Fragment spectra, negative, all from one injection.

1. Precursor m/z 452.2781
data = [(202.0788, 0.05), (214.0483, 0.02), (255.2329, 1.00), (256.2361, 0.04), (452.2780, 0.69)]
A weak lead: LPE 16:0, C21H44NO7P, [M-H]-. Confidence 0.68.
Assigned peaks: 452.2780: precursor | 255.2329: C16H31O2- (C5H12NO5P lost)

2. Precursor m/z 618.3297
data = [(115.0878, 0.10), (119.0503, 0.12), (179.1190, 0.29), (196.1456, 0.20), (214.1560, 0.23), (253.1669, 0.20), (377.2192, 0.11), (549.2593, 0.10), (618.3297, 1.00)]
C34H44N5O6-; most likely C34H45N5O6 as [M-H]-. No structure assigned. Confidence 0.71.
Assigned peaks: 618.3297: precursor | 549.2593: C29H35N5O6-• | 377.2192: C19H29N4O4- | 253.1669: C12H21N4O2- | 214.1560: C10H20N3O2- | 196.1456: C10H18N3O- | 179.1190: C10H15N2O- | 119.0503: C8H7O- | 115.0878: C5H11N2O-

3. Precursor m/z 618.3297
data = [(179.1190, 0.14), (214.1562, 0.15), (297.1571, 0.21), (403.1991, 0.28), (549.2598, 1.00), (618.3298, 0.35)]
Best ion formula, uncertain: C34H44N5O6-. A better scan would help confirm this. Confidence 0.79.
Assigned peaks: 618.3298: precursor | 549.2598: C29H35N5O6-• | 403.1991: C20H27N4O5- | 297.1571: C13H21N4O4- | 214.1562: C10H20N3O2- | 179.1190: C10H15N2O-

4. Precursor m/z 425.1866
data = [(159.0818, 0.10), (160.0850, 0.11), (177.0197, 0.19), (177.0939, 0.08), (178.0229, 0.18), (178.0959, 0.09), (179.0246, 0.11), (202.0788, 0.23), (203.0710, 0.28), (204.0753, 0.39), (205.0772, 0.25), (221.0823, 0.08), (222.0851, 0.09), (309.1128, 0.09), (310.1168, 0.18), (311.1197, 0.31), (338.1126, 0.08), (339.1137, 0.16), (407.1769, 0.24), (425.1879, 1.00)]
Tentative formulas, best first: C19H29N4O5S- (77% of fragment height). Neutral losses: H2O to 407.1769.

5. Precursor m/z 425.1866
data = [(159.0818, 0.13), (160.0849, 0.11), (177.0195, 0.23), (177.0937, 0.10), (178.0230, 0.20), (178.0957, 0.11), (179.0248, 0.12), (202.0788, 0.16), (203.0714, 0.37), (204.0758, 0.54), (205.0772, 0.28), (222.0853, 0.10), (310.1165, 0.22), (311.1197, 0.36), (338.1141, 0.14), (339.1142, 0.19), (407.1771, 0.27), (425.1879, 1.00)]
Tentative formulas, best first: C19H29N4O5S- (75% of fragment height). Neutral losses: H2O to 407.1771.

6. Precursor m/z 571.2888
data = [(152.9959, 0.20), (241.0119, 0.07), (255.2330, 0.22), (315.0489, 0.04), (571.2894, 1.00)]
A weak lead: LPI 16:0, C25H49O12P, [M-H]-. Confidence 0.59.
Assigned peaks: 571.2894: precursor | 315.0489: C9H16O10P- | 255.2330: C16H31O2- | 241.0119: C6H10O8P- | 152.9959: C3H6O5P-

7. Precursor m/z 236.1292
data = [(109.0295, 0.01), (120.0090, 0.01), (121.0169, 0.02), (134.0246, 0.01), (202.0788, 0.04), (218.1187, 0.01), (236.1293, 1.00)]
Best ion formula, uncertain: C13H18NO3-. Confidence 0.57.
Assigned peaks: 236.1293: precursor | 218.1187: C13H16NO2- (H2O lost) | 134.0246: C7H4NO2- (C6H14O lost) | 109.0295: C6H5O2- (C7H13NO lost)

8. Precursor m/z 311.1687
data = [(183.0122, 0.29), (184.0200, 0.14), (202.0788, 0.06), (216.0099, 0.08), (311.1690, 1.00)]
Tentatively 4-undecan-2-ylbenzenesulfonic acid, CCCCCCCCCC(C)c1ccc(S(=O)(=O)O)cc1 or a related isomer (C17H28O3S, [M-H]-). Confidence 0.52.
Structure candidates for C17H28O3S [M-H]-, most likely first: 4-undecan-2-ylbenzenesulfonic acid, CCCCCCCCCC(C)c1ccc(S(=O)(=O)O)cc1 0.16 | 4-undecan-3-ylbenzenesulfonic acid, CCCCCCCCC(CC)c1ccc(S(=O)(=O)O)cc1 0.05 | C11-LAS, CCCCCCC(CCCC)c1ccc(S(=O)(=O)O)cc1 0.04 | not listed 0.75
Assigned peaks: 311.1690: precursor | 184.0200: C8H8O3S-• | 183.0122: C8H7O3S- (C9H20 lost)
